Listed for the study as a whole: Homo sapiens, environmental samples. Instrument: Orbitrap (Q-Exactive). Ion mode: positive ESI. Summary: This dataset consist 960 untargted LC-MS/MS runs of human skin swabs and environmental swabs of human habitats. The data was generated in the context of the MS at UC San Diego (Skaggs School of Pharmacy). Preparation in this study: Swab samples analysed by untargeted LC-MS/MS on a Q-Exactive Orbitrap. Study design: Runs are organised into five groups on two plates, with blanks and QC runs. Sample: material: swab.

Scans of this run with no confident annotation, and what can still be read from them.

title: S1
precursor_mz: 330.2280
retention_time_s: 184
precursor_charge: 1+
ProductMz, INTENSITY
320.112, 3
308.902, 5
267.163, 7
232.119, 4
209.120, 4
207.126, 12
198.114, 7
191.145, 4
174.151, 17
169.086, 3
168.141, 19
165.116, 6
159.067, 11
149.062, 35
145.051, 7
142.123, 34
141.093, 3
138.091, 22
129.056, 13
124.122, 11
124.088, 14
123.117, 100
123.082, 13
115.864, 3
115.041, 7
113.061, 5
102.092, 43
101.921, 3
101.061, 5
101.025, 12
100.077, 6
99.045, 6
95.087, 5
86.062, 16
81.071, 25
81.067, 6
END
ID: Ion formula probably C17H32NO5+. A better scan would help confirm this.

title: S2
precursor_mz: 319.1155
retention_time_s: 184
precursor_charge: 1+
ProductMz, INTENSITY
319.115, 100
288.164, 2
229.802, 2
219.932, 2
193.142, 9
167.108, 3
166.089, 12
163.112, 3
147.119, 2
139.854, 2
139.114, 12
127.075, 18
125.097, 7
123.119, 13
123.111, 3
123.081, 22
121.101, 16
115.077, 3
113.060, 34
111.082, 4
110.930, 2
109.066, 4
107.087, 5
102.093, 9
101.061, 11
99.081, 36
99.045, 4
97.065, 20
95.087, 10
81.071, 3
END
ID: Ion formula probably C15H20NaO6+. Another ion of the same compound would help confirm this.

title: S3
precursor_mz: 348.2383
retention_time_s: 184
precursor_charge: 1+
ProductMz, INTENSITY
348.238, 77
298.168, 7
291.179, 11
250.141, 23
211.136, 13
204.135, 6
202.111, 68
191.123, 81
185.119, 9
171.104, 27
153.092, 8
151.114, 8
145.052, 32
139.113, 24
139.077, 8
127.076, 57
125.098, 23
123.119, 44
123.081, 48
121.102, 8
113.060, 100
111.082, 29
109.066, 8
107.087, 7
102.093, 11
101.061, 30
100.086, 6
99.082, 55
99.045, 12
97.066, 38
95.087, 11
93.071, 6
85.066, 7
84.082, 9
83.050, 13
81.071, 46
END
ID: Ion formula probably C17H34NO6+. Another ion of the same compound would help confirm this.

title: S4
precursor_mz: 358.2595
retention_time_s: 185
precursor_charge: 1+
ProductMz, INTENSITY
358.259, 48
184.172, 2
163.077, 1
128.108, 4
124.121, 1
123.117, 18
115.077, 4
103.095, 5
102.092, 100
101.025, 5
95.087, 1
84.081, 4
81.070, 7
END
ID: Fragments: 102.092 C5H12NO+, 84.081 C5H10N+, 81.070 C6H9+. Ion formula probably C19H36NO5+.
Structure candidates for C19H35NO5 [M+H]+, most likely first: CCCCOC(=O)CCC(=O)OC1CC(C)(C)N(CCO)C(C)(C)C1 (in silico) (0.12) | not listed (0.88)

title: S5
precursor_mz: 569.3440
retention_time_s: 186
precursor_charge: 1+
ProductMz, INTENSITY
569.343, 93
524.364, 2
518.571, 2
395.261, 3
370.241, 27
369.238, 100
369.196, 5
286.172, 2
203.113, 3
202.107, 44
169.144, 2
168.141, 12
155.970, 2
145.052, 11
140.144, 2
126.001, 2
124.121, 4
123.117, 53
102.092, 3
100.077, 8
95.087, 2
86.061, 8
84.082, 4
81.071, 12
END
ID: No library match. No formula scored well. Fragments with one fitting formula: 145.052 C7H5N4+.

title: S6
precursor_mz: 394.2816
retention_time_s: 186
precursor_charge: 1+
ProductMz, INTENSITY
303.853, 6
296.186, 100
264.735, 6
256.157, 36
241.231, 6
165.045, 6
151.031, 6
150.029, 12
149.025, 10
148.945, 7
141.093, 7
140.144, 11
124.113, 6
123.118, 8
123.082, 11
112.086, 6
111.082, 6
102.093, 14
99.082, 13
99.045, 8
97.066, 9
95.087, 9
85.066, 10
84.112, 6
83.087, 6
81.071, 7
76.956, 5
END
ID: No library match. No formula scored well. Fragments with one fitting formula: 140.144 C9H18N+.

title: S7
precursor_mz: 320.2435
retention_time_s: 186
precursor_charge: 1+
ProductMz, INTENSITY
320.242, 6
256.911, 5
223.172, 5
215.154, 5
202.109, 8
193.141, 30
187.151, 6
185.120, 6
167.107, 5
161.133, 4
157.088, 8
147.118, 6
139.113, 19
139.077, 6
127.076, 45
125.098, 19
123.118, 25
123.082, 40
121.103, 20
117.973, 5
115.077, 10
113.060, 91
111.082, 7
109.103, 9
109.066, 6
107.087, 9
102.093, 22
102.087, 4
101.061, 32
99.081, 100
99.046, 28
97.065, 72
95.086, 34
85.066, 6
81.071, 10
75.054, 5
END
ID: C16H34NO5+; most likely C16H30O5 as [M+NH4]+. No structure assigned. A better scan would help confirm this.

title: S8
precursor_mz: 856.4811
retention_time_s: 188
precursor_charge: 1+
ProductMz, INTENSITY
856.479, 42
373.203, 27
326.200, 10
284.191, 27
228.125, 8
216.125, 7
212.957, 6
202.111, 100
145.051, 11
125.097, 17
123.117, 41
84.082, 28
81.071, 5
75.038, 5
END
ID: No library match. No formula scored well. Fragments with one fitting formula: 125.097 C8H13O+.

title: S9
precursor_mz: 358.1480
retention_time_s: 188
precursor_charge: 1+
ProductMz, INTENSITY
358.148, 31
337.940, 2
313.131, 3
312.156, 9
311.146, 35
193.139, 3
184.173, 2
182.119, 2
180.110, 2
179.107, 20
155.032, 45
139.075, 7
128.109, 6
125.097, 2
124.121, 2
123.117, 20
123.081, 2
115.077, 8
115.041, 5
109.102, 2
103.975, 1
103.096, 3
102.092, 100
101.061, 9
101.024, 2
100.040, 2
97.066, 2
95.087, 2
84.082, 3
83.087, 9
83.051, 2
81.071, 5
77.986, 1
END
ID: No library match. No formula scored well. Fragments with one fitting formula: 102.092 C5H12NO+.

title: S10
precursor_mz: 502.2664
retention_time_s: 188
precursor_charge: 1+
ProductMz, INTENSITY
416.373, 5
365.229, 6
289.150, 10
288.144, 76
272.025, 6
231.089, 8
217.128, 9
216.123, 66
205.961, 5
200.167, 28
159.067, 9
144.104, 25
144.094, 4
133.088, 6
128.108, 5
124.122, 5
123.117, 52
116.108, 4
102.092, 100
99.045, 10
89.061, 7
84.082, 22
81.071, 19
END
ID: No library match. No formula scored well. Fragments with one fitting formula: 159.067 C8H7N4+, 102.092 C5H12NO+.

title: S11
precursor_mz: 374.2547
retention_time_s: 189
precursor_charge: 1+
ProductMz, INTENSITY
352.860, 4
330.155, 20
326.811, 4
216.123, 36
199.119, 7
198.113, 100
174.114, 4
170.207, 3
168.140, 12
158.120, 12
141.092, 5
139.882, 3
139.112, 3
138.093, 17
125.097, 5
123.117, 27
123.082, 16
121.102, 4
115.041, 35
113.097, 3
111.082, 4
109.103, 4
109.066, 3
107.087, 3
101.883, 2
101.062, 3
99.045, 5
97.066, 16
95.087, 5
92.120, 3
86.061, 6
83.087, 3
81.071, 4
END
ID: Ion formula probably C19H36NO6+. A better scan would help confirm this.

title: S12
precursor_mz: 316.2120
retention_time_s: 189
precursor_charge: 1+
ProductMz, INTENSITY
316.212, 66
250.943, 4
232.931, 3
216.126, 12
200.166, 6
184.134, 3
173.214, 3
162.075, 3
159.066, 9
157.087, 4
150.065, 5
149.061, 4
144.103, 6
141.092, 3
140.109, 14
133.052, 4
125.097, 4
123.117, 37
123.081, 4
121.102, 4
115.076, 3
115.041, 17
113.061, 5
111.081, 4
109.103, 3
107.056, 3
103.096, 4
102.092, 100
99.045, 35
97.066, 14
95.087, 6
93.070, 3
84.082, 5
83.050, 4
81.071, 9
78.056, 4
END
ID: Peaks explained: 159.066 C7H11O4+, 99.045 C5H7O2+, 81.071 C6H9+. Ion formula probably C16H30NO5+.

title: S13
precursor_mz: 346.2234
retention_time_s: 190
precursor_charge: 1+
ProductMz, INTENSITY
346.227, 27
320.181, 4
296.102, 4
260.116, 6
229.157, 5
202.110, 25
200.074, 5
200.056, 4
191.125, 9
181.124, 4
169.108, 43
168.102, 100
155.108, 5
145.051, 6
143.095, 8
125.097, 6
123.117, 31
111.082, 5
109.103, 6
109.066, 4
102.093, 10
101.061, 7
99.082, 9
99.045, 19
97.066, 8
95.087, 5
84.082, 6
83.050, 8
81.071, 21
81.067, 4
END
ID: Ion formula C17H32NO6+; adduct and structure open. A better scan would help confirm this.

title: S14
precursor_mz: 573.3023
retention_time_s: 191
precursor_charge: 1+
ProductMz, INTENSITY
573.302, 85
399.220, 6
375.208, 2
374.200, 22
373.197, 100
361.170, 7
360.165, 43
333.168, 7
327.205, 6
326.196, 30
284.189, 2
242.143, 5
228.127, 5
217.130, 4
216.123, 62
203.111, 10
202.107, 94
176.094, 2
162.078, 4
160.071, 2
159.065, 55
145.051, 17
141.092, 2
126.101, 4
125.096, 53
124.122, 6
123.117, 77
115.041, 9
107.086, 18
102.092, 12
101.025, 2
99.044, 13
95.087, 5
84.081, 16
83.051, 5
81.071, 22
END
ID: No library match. No formula scored well. Fragments with one fitting formula: 145.051 C7H5N4+, 125.096 C8H13O+, 107.086 C8H11+, 102.092 C5H12NO+, 99.044 C5H7O2+, 84.081 C5H10N+, 81.071 C6H9+. Often a marker: 84.081 (lysine or pipecolate immonium); isomers are possible.

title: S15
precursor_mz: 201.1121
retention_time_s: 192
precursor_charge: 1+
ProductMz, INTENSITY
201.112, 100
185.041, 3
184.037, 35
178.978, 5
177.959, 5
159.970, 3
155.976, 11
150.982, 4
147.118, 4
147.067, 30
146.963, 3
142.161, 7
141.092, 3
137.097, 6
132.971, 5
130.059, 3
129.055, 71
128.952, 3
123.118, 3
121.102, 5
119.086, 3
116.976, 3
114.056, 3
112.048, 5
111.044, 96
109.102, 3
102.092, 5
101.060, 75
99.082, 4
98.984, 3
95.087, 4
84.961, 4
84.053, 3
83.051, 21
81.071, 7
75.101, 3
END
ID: Ion formula C10H17O4+; adduct and structure open. A better scan would help confirm this.

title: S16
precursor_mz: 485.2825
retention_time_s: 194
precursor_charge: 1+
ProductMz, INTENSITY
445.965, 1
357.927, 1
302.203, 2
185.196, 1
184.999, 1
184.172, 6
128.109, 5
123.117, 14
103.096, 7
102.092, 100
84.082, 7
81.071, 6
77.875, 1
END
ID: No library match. No formula scored well. Fragments with one fitting formula: 102.092 C5H12NO+.
